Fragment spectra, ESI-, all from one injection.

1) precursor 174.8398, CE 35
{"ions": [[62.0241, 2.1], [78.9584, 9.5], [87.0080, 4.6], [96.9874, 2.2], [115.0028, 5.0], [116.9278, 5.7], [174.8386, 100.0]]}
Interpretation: Not annotated. It comes off at 72 s.

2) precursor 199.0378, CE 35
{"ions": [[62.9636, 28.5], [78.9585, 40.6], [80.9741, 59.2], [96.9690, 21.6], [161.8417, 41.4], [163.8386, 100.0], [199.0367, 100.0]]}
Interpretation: Reads as inorganic or metal-containing ion. It comes off at 73 s.

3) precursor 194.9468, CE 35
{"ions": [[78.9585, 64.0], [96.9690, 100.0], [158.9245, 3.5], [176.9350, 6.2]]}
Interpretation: Reads as inorganic or metal-containing ion. It comes off at 73 s.

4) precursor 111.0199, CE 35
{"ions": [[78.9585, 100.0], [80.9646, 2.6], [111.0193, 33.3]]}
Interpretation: Reads as inorganic or metal-containing ion. It comes off at 73 s.

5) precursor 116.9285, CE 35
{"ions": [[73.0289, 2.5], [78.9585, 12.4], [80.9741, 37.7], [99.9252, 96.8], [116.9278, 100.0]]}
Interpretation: Reads as inorganic or metal-containing ion. It comes off at 74 s.

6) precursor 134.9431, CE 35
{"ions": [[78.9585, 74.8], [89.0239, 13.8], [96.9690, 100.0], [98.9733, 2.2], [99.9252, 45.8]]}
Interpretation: Reads as inorganic or metal-containing ion. The spectrum may be mixed. It comes off at 74 s.

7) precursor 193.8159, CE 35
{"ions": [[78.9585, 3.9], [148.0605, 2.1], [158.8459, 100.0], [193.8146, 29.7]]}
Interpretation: Reads as inorganic or metal-containing ion. A better scan would help confirm this. It comes off at 74 s.

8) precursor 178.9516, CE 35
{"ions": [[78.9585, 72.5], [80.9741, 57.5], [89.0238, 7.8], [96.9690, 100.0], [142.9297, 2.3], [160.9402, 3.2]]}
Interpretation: Reads as inorganic or metal-containing ion. It comes off at 74 s.

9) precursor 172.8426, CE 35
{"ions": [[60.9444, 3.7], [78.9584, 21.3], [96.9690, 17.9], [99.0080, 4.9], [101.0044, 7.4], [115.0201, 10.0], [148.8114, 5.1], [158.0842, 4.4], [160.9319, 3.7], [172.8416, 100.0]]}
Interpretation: Reads as inorganic or metal-containing ion. It comes off at 74 s.

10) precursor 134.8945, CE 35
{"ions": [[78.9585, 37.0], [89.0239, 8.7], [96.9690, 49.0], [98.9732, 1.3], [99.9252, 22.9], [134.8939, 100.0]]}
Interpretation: Reads as inorganic or metal-containing ion. It comes off at 75 s.

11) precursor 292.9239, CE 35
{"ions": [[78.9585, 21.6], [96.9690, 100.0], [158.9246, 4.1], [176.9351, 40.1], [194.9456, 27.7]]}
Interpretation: Reads as inorganic or metal-containing ion. It comes off at 75 s.

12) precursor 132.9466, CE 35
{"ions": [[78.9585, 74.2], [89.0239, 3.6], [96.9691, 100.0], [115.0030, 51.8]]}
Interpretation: Reads as inorganic or metal-containing ion. The spectrum may be mixed. It comes off at 75 s.

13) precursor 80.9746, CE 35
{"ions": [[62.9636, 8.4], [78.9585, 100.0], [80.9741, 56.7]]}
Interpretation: Ion formula H2O3P-; adduct and structure open. May be an in-source fragment. It comes off at 75 s.

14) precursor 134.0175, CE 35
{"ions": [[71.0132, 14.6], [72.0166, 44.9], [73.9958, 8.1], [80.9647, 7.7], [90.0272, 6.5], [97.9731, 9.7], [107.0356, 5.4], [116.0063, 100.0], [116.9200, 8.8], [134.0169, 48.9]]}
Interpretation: Tentative composition C4H5O5-. The selected precursor is its M+1 isotope peak. It comes off at 76 s.

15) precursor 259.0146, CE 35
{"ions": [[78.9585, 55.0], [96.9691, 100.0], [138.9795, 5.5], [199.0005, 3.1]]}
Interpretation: Reads as inorganic or metal-containing ion. The spectrum may be mixed. It comes off at 76 s.

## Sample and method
Sample origin: Homo sapiens
Acquired on: Thermo Fusion Tribrid Orbitrap
Study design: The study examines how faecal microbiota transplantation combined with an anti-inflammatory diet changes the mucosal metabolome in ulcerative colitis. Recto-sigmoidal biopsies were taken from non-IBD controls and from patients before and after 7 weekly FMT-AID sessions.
Treatment: before FMT-AID
Clinical group: ulcerative colitis
Material: colon biopsy
Run details: sample source: Biopsy; factor: Pre-FMT
Study: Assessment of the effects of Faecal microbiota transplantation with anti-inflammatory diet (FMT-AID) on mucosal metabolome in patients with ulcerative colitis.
